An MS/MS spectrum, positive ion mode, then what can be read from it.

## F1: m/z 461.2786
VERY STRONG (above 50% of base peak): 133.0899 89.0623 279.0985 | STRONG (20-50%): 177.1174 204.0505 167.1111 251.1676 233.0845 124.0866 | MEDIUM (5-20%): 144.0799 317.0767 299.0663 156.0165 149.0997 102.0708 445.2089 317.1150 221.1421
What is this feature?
Formula: undetermined. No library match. Retention 229 s.

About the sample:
Sample origin: Homo sapiens
Instrument: maXis
Preparation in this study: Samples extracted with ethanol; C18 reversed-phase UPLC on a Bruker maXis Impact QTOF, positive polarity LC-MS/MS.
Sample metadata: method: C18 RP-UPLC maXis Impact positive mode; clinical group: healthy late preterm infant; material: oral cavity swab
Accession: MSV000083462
